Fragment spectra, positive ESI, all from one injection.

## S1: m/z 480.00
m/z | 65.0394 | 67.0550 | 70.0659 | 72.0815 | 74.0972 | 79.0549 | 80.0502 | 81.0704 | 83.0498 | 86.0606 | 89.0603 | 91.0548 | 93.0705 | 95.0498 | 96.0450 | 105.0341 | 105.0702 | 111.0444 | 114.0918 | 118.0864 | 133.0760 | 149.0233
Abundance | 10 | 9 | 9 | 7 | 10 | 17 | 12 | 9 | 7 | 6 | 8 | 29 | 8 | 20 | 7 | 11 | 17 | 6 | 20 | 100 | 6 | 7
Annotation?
By mass alone: 133.0760 C8H9N2+, 118.0864 C5H12NO2+, 114.0918 C6H12NO+, 111.0444 C6H7O2+, 105.0702 C8H9+, 91.0548 C7H7+. It comes off at 126 s.

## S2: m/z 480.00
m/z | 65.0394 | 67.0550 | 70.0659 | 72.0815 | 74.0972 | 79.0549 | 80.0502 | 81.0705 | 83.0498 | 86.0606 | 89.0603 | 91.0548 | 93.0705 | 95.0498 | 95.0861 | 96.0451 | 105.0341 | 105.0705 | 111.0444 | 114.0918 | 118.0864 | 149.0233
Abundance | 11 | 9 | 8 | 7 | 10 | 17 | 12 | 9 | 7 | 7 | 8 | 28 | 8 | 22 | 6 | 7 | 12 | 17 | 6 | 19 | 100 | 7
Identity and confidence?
By mass alone: 118.0864 C5H12NO2+, 114.0918 C6H12NO+, 111.0444 C6H7O2+, 91.0548 C7H7+. It comes off at 127 s.

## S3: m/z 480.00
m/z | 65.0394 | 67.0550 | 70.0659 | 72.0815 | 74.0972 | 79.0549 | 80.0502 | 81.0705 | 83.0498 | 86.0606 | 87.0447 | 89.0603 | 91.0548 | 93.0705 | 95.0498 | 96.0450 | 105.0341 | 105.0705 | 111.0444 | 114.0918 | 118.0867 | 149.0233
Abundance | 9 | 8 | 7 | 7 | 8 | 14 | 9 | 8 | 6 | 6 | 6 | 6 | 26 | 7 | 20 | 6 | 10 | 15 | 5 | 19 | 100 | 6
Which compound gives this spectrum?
By mass alone: 118.0867 C5H12NO2+, 114.0918 C6H12NO+, 111.0444 C6H7O2+, 91.0548 C7H7+. It comes off at 127 s.

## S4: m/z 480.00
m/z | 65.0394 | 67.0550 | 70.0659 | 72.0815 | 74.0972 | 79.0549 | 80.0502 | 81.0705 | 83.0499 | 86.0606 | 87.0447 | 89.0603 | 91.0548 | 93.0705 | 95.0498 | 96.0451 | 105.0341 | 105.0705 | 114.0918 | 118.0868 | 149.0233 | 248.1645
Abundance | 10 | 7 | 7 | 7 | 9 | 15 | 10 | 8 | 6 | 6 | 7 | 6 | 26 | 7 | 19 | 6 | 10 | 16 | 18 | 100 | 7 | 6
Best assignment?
By mass alone: 118.0868 C5H12NO2+, 114.0918 C6H12NO+. It comes off at 128 s.

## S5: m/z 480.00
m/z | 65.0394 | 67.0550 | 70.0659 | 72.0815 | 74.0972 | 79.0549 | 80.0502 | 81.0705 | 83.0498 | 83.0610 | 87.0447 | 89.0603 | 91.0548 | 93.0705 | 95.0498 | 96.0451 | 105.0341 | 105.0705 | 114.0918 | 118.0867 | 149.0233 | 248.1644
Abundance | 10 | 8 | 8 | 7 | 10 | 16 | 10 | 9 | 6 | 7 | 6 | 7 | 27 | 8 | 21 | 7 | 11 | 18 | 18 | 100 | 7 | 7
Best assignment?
By mass alone: 118.0867 C5H12NO2+, 114.0918 C6H12NO+, 91.0548 C7H7+. It comes off at 128 s.

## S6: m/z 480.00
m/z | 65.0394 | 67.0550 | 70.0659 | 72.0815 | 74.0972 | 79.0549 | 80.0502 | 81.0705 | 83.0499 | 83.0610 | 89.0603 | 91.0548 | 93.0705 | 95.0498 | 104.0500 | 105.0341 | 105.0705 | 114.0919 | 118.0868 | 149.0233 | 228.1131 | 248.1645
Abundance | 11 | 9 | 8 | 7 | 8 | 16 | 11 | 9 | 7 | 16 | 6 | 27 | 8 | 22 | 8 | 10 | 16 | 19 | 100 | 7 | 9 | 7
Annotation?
By mass alone: 118.0868 C5H12NO2+, 114.0919 C6H12NO+, 104.0500 C7H6N+. It comes off at 129 s.

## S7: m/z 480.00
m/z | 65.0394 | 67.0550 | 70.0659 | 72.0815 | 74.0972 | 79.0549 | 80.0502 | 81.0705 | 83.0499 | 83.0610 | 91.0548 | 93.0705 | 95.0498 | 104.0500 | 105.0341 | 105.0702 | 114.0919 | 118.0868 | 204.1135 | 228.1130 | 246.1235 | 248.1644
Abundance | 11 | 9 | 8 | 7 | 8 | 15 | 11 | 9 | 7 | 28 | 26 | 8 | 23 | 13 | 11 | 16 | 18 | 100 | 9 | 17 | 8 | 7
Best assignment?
By mass alone: 118.0868 C5H12NO2+, 114.0919 C6H12NO+, 105.0702 C8H9+, 104.0500 C7H6N+. It comes off at 129 s.

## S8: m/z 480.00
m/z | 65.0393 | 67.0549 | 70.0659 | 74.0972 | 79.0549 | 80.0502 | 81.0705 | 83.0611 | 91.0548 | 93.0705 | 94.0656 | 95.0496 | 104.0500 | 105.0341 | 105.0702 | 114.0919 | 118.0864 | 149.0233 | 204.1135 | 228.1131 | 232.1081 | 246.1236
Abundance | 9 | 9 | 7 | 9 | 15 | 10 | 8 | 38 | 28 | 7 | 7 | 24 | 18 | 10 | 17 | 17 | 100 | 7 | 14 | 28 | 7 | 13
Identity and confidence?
By mass alone: 118.0864 C5H12NO2+, 114.0919 C6H12NO+, 105.0702 C8H9+, 104.0500 C7H6N+, 95.0496 C6H7O+, 94.0656 C6H8N+. It comes off at 130 s.

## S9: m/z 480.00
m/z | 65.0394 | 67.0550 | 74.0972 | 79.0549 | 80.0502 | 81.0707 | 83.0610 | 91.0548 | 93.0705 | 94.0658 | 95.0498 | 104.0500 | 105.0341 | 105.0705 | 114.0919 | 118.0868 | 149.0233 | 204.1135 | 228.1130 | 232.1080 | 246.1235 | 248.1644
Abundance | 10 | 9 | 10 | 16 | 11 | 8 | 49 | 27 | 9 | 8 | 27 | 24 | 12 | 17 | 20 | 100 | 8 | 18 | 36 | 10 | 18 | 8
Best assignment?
By mass alone: 118.0868 C5H12NO2+, 114.0919 C6H12NO+, 104.0500 C7H6N+. It comes off at 130 s.

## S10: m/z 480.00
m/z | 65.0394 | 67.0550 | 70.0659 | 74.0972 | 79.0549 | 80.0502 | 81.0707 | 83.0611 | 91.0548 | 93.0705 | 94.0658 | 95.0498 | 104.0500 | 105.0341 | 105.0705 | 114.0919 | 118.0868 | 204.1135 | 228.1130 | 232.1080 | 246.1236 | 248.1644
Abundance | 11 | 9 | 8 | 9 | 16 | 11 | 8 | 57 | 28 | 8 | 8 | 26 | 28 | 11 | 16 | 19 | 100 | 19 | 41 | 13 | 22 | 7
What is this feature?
By mass alone: 118.0868 C5H12NO2+, 114.0919 C6H12NO+, 104.0500 C7H6N+. It comes off at 131 s.

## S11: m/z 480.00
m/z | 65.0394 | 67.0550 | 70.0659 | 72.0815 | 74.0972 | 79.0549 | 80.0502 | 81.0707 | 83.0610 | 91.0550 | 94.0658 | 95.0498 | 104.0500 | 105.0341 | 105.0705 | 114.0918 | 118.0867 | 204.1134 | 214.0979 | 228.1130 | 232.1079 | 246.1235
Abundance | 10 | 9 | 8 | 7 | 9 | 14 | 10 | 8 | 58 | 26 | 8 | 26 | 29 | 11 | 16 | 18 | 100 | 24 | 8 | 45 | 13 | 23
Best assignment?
By mass alone: 118.0867 C5H12NO2+, 114.0918 C6H12NO+, 104.0500 C7H6N+. It comes off at 131 s.

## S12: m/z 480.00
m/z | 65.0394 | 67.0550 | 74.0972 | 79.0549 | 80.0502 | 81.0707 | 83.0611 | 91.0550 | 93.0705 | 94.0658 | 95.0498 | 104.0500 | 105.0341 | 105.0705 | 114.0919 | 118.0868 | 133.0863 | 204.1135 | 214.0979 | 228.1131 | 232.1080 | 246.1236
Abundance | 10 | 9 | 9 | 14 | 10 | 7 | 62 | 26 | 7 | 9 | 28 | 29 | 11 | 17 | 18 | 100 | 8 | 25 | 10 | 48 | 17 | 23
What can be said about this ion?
By mass alone: 133.0863 C6H13O3+, 118.0868 C5H12NO2+, 114.0919 C6H12NO+, 104.0500 C7H6N+. It comes off at 132 s.

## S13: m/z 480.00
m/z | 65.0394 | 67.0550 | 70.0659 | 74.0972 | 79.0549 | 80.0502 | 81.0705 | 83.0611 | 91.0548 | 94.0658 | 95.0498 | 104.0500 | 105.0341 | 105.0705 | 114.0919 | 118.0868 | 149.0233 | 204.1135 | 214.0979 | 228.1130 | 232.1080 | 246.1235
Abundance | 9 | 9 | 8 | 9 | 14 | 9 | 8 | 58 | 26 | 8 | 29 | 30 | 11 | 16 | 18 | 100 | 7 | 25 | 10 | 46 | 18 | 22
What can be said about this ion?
By mass alone: 118.0868 C5H12NO2+, 114.0919 C6H12NO+, 104.0500 C7H6N+. It comes off at 132 s.

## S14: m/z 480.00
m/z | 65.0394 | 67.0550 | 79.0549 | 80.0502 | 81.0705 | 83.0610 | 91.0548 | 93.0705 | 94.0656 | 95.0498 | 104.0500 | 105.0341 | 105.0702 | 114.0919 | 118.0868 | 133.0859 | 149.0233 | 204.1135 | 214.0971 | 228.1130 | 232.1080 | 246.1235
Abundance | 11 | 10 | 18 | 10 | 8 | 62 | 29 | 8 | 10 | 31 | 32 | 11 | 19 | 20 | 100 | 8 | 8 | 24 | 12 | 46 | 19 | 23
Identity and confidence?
By mass alone: 133.0859 C6H13O3+, 118.0868 C5H12NO2+, 114.0919 C6H12NO+, 105.0702 C8H9+, 104.0500 C7H6N+, 94.0656 C6H8N+. It comes off at 133 s.

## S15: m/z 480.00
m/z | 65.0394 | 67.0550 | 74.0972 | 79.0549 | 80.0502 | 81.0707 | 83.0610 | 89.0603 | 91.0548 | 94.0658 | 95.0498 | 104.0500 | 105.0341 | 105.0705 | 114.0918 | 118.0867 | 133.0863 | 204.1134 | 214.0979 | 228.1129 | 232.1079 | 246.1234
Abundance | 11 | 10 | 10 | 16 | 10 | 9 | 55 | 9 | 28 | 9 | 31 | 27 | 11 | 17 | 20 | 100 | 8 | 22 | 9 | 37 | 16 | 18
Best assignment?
By mass alone: 133.0863 C6H13O3+, 118.0867 C5H12NO2+, 114.0918 C6H12NO+, 104.0500 C7H6N+, 91.0548 C7H7+. It comes off at 133 s.

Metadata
Study organism: Water
Material: river water passive sampler extract
Method: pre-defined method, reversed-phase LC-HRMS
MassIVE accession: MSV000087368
